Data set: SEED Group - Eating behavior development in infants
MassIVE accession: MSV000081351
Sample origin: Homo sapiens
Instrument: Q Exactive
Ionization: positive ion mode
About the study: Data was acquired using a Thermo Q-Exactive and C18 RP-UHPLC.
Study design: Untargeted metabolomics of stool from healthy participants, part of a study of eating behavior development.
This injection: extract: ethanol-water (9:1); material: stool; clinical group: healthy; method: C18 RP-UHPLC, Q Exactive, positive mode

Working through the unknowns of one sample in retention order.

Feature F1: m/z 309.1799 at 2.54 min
69.0701 10 C5H9+
72.0810 32 C4H10N+
81.0336 28 C5H5O+
86.0964 10 C5H12N+
89.0597 15
96.0443 53 C5H6NO+
116.0706 11 C5H10NO2+
118.0862 15 C5H12NO2+
126.0913 10 C7H12NO+
194.1417 11 C11H18N2O+•
251.0912 24
268.9214 11
286.9319 53
309.1802 100 C16H25N2O4+ precursor
Ion C16H25N2O4+, likely [M+H]+ of C16H24N2O4; structure open. Confidence 0.82.

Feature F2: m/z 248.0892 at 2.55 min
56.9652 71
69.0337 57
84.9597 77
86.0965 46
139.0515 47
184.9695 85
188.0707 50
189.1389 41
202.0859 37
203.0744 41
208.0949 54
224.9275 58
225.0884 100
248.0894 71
Tentative composition C11H15NNaO4+. A better scan would help confirm this.

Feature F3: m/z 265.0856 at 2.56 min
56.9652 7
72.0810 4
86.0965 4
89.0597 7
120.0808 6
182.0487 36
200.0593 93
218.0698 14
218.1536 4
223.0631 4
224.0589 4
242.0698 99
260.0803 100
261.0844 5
By mass alone: 120.0808 C8H10N+, 89.0597 C4H9O2+.

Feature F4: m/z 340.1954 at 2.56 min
59.0496 5 C3H7O+
87.0441 31 C4H7O2+
89.0597 41 C4H9O2+
103.0389 100 C4H7O3+
103.0752 5 C5H11O2+
131.0703 13 C6H11O3+
133.0858 35
147.0651 15 C6H11O4+
175.0968 5 C8H15O4+
191.0914 6 C8H15O5+
207.1226 6 C9H19O5+
235.1173 7 C10H19O6+
323.1695 5 C14H27O8+ (NH3 lost)
340.1975 14 C14H30NO8+ precursor
Tentatively 1,4,7,10,13,16,19-heptaoxacyclohenicosan-2-one, O=C1COCCOCCOCCOCCOCCOCCO1 (C14H26O8, [M+NH4]+). Confidence 0.64.
Chance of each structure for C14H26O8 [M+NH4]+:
64% 1,4,7,10,13,16,19-heptaoxacyclohenicosan-2-one, O=C1COCCOCCOCCOCCOCCOCCO1
36% other

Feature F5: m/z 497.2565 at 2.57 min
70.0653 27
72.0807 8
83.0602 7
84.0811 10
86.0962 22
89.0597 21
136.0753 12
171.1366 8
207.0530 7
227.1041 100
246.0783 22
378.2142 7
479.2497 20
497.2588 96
By mass alone: 89.0597 C4H9O2+, 86.0962 C5H12N+, 84.0811 C5H10N+, 83.0602 C4H7N2+, 72.0807 C4H10N+, 70.0653 C4H8N+.

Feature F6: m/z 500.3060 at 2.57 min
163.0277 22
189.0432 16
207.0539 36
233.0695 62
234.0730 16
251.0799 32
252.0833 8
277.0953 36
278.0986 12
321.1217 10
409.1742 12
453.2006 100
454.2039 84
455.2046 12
Tentative composition C23H42N5O7+. A better scan would help confirm this. Some main peaks are unassigned, so the spectrum may be mixed.

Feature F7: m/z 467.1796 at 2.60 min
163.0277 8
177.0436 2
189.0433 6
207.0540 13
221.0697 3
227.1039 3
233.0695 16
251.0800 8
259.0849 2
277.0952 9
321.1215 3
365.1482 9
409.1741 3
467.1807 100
Losses from the precursor: C6H10O4 to 321.1215. Formula candidates: C21H33NaO8P+ (97% of fragment height).

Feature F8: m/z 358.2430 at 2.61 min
59.0495 77 C3H7O+
86.0965 9
87.0441 3
89.0597 81 C4H9O2+
103.0753 100 C5H11O2+
104.0787 2
133.0859 52
147.1015 37 C7H15O3+
155.1180 2
177.1121 12 C8H17O4+
200.1393 11
228.1339 2
313.0951 3
341.2170 23 C15H33O8+ (NH3 lost)
Likely COCCOCCOCCOCCOCCOCCOCCO (C15H32O8, [M+NH4]+). Likely class: Organooxygen compounds. Confidence 0.79.
Chance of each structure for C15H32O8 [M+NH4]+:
79% COCCOCCOCCOCCOCCOCCOCCO
21% other

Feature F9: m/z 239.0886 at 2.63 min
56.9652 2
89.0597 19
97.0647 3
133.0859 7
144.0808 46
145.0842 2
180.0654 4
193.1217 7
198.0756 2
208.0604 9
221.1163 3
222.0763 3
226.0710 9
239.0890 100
Tentative composition C10H16NaO5+. This spectrum alone may not be enough to confirm it.

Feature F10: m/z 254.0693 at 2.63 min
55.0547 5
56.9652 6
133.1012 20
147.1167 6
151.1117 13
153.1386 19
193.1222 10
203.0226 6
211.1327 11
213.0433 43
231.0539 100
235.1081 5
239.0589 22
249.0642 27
Reads as metal adduct ion. A better scan would help confirm this. Confidence 0.71.

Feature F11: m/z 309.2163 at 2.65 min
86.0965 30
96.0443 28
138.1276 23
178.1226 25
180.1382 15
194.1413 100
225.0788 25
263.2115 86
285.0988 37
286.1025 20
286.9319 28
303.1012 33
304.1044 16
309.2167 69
Losses from the precursor: CH2O2 to 263.2115. By mass alone: 138.1276 C9H16N+, 86.0965 C5H12N+.

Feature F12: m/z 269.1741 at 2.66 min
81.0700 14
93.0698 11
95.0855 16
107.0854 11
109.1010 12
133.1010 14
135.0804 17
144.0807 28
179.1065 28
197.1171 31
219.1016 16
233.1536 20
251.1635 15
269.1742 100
Losses from the precursor: H2O to 251.1635, 2 H2O to 233.1536. By mass alone: 144.0807 C10H10N+, 109.1010 C8H13+, 107.0854 C8H11+, 95.0855 C7H11+, 93.0698 C7H9+, 81.0700 C6H9+.

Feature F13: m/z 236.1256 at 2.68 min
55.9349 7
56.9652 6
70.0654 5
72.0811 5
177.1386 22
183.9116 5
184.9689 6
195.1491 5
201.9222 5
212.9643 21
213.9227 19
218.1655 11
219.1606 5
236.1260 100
Ion formula C11H19NNaO3+; adduct and structure open. This ion alone may not settle the call.

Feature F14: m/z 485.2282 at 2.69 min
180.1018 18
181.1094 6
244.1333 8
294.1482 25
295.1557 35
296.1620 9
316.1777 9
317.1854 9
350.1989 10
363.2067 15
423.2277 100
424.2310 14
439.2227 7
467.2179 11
Losses from the precursor: H2O to 467.2179. Formula candidates: C26H33N2O7+ (91% of fragment height). Top candidate: [M+H]+ of C26H32N2O7. If C26H33N2O7+: fragment formulas: 467.2179 C26H31N2O6+, 439.2227 C25H31N2O5+, 423.2277 C25H31N2O4+, 363.2067 C23H27N2O2+, 317.1854 C18H25N2O3+, 294.1482 C19H20NO2+, 244.1333 C15H18NO2+, 180.1018 C10H14NO2+.

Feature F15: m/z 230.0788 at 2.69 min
56.9652 23
70.0654 24 C4H8N+
72.0810 100 C4H10N+
84.0809 16 C5H10N+
84.9598 29
86.0965 79
116.0706 24 C5H10NO2+
133.1011 48
147.1166 16
151.1118 34
193.1220 14
194.1162 17
212.1277 20
230.0784 59 C11H13NNaO3+ precursor
Tentatively N-acetylphenylalanine, CC(=O)NC(Cc1ccccc1)C(=O)O (C11H13NO3, [M+Na]+). A better scan would help confirm this. Confidence 0.50.
Chance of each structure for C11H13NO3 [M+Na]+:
50% N-acetylphenylalanine, CC(=O)NC(Cc1ccccc1)C(=O)O
50% other

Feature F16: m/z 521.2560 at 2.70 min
87.0441 5 C4H7O2+
89.0597 46 C4H9O2+
90.0630 3
133.0859 28
134.0892 3
177.1122 7 C8H17O4+
239.0589 4
279.0900 4
280.0933 3
297.0999 4
298.1038 3
299.0783 10
459.2804 3
521.2567 100 C22H42NaO12+ precursor
Ion C22H42NaO12+, likely [M+Na]+ of C22H42O12; structure open. This ion alone may not settle the call. Confidence 0.88.

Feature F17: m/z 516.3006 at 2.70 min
69.0338 15 C4H5O+
83.0492 9 C5H7O+
87.0441 45 C4H7O2+
89.0597 100 C4H9O2+
99.0440 39 C5H7O2+
111.0440 23 C6H7O2+
125.0598 9 C7H9O2+
129.0547 7 C6H9O3+
133.0859 55
155.0703 22 C8H11O3+
173.0808 8 C8H13O4+
177.1122 10 C8H17O4+
305.1587 7
499.2757 17 C22H43O12+ (NH3 lost)
Tentative composition C22H46NO12+. Confidence 0.69.
Chance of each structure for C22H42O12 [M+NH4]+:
28% OCCOCCOCCOCCOC1COC2C(OCCOCCOCCOCCO)COC12
6% O=C(CCCCC(=O)OCCOCCOCCOCCO)OCCOCCOCCOCCO
3% OCCOCCOCCOCCOCCOC1COC2C(OCCOCCOCCO)COC12 (in silico)
63% other

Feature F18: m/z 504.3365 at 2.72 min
87.0441 7 C4H7O2+
89.0597 100 C4H9O2+
131.0705 2
133.0859 73
177.1120 22 C8H17O4+
221.1383 3
459.2795 10 C20H43O11+ (C2H7N lost)
504.3377 4 C22H50NO11+ precursor
Tentatively CCOCCOCCOCCOCCOCCOCCOCCOCCOCCOCCO (C22H46O11, [M+NH4]+). Likely class: Organooxygen compounds. Confidence 0.64.
Chance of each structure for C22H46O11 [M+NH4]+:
64% CCOCCOCCOCCOCCOCCOCCOCCOCCOCCOCCO
3% OCCOCCOCCOCCOCCCCOCCOCCOCCOCCOCCO
33% other

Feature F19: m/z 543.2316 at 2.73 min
163.0277 16
189.0432 15 C11H6N2Na+
207.0539 28 C11H8N2NaO+
233.0694 52 C13H10N2NaO+
251.0798 24 C13H12N2NaO2+
259.0849 6 C15H12N2NaO+
277.0952 41 C15H14N2NaO2+
303.1107 11 C17H16N2NaO2+
321.1216 10 C17H18N2NaO3+
365.1482 5 C19H22N2NaO4+
409.1738 6
453.2007 10
497.2265 100 C25H34N2NaO7+ (CH2O2 lost)
498.2298 10
Tentative composition C26H36N2NaO9+. This ion alone may not settle the call. Confidence 0.66.

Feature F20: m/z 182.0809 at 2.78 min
56.9652 5
72.9373 6
90.9476 3
113.9637 49
131.9742 21
136.0757 91 C8H10NO+ (CH2O2 lost)
137.0791 4
140.0705 4
141.9586 9
159.9691 11
164.0706 100 C9H10NO2+ (H2O lost)
165.0742 6
176.9806 11
182.0809 4 C9H12NO3+ precursor
Ion C9H12NO3+, likely [M+H]+ of C9H11NO3; structure open. Confidence 0.89.

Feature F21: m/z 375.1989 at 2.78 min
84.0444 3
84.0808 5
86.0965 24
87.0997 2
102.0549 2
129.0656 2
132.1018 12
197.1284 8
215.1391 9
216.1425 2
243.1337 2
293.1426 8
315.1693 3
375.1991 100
By mass alone: 129.0656 C5H9N2O2+, 102.0549 C4H8NO2+, 86.0965 C5H12N+, 84.0808 C5H10N+, 84.0444 C4H6NO+.

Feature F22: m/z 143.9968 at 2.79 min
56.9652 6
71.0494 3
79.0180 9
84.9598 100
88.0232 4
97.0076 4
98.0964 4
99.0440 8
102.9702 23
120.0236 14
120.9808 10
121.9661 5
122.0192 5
Reads as inorganic or metal-containing ion. Confidence 0.80.

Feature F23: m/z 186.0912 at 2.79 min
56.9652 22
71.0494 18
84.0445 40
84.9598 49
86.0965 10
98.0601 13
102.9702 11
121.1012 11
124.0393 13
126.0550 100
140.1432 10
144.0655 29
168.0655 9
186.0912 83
Tentative composition C12H12NO+. Possibly formed in the source. Some main peaks are unassigned, so the spectrum may be mixed.

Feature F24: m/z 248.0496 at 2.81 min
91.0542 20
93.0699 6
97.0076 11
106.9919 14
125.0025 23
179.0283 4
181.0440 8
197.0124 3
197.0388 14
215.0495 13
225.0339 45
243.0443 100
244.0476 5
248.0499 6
By mass alone: 93.0699 C7H9+, 91.0542 C7H7+.

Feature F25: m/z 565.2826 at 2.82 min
62.0606 2
71.0494 3
87.0441 9 C4H7O2+
89.0598 98 C4H9O2+
90.0630 6
133.0859 53
134.0891 5
177.1122 14 C8H17O4+
447.3490 2
503.3094 2
565.2835 100 C24H46NaO13+ precursor
Ion C24H46NaO13+, likely [M+Na]+ of C24H46O13; structure open. This ion alone may not settle the call. Confidence 0.81.

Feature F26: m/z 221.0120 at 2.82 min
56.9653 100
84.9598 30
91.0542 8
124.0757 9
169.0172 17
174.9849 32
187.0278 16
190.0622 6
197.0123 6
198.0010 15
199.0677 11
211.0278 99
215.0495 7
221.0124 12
Likely calcium adduct ion: CaC9H9O4+. Confidence 0.66.

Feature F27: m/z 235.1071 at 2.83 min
147.0917 13 C9H11N2+ (C3H4O3 lost)
161.1074 4 C10H13N2+ (C2H2O3 lost)
173.0709 3 C10H9N2O+ (C2H6O2 lost)
189.1023 13 C11H13N2O+ (CH2O2 lost)
191.0815 55 C10H11N2O2+ (C2H4O lost)
192.0852 2
217.0974 75 C12H13N2O2+ (H2O lost)
218.1006 4
235.1078 100 C12H15N2O3+ precursor
Tentatively 4-(2-hydroxyethyl)-6,7-dimethyl-1H-quinoxaline-2,3-dione, Cc1cc2[nH]c(=O)c(=O)n(CCO)c2cc1C (C12H14N2O3, [M+H]+). Confidence 0.56.
Chance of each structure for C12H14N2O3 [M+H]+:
56% 4-(2-hydroxyethyl)-6,7-dimethyl-1H-quinoxaline-2,3-dione, Cc1cc2[nH]c(=O)c(=O)n(CCO)c2cc1C
44% other

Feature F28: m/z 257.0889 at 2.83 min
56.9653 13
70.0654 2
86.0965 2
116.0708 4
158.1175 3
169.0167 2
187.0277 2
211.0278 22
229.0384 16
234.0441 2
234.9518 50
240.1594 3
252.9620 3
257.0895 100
Ion formula C12H14N2NaO3+; adduct and structure open. This ion alone may not settle the call. Some main peaks are unassigned, so the spectrum may be mixed.

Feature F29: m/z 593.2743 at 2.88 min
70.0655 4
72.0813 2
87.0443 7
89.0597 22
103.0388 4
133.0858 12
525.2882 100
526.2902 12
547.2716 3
By mass alone: 89.0597 C4H9O2+, 87.0443 C4H7O2+.
